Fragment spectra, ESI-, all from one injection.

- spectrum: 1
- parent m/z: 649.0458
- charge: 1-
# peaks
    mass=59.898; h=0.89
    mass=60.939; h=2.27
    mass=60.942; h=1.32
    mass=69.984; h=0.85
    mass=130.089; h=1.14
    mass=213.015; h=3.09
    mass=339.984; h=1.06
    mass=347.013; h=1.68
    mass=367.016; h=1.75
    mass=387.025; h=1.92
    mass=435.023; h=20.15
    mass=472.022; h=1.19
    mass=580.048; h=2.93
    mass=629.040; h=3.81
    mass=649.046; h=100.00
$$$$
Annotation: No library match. No confident formula. Neutral losses: HF to 629.040. Low-mass fragments fit 130.089 C6H12NO2-. Observed at 14.1 min.

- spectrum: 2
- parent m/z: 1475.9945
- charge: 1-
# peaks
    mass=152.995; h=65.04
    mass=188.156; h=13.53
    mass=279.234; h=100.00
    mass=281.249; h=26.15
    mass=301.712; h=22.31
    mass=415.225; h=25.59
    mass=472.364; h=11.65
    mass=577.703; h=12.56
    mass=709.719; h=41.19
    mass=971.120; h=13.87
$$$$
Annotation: Ion formula probably C83H145O17P2-. This scan alone may not settle the call. Observed at 14.5 min.

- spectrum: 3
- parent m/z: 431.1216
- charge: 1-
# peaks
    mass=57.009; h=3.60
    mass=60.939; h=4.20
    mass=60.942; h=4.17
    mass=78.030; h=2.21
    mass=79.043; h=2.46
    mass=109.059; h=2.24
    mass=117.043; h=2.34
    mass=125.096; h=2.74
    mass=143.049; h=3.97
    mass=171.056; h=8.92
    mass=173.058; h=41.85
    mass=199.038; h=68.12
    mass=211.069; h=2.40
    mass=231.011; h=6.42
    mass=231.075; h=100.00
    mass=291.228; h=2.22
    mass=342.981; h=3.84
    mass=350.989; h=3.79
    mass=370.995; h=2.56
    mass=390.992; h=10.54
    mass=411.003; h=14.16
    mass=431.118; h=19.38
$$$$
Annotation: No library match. Formula candidates: C19H19N4O8-, score 0.41. Observed at 14.3 min.

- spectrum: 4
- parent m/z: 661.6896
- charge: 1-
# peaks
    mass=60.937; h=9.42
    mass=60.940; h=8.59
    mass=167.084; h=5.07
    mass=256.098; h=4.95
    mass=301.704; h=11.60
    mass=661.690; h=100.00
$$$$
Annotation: Reads as inorganic or metal-containing ion. Confidence 0.65. Observed at 14.4 min.

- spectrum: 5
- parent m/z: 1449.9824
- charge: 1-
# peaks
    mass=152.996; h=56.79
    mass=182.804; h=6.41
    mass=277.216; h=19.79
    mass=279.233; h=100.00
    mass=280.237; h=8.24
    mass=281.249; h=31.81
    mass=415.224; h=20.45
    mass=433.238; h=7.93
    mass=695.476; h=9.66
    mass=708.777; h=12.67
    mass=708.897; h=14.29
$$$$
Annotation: C81H143O17P2-; most likely C81H144O17P2 as [M-H]-. No structure assigned. Likely class: Glycerophospholipids. This scan alone may not settle the call. Confidence 0.72. Observed at 14.4 min.
Assigned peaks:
152.996: C3H6O5P-
279.233: C18H31O2-
281.249: C18H33O2-
433.238: C21H38O7P-

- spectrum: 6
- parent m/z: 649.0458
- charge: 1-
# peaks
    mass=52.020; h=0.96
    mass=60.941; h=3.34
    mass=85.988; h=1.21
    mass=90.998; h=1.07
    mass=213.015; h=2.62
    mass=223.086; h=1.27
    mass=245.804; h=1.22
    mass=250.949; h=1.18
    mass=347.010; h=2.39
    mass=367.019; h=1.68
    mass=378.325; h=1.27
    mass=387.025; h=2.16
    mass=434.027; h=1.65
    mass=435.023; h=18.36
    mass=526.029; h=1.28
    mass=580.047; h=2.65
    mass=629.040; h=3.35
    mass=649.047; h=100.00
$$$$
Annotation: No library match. No confident formula. Neutral losses: HF to 629.040. Low-mass fragments fit 52.020 C3H2N-. Observed at 14.3 min.

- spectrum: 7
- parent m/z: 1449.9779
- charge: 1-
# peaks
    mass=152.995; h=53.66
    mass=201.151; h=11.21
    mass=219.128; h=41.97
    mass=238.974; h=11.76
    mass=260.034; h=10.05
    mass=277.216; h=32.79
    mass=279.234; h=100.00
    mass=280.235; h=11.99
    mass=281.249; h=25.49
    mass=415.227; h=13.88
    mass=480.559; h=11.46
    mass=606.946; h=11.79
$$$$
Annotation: C81H143O17P2-; most likely C81H144O17P2 as [M-H]-. No structure assigned. Likely class: Glycerophospholipids. Confidence 0.73. Observed at 14.2 min.
Assigned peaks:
201.151: C11H21O3-
238.974: C2H9O9P2-
260.034: C13H8O6-•
279.234: C18H31O2-
281.249: C18H33O2-
415.227: C21H36O6P-

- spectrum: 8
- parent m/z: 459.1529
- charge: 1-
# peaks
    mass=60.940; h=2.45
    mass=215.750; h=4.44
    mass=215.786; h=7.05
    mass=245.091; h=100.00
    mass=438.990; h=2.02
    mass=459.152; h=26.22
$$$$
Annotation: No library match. Formula candidates: C21H23N4O8-, score 0.34. Observed at 14.4 min.

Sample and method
Organism: Danio rerio
Instrument: Thermo Q Exactive HF-X Orbitrap
Method: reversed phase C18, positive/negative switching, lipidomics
Time: 4 weeks
Genotype: tango2 mutant
Material: muscle
Sample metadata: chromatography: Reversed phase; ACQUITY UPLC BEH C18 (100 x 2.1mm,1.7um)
Dataset: Lipidomics of Tango2 Deficient and Wildtype Zebrafish Muscle Tissue
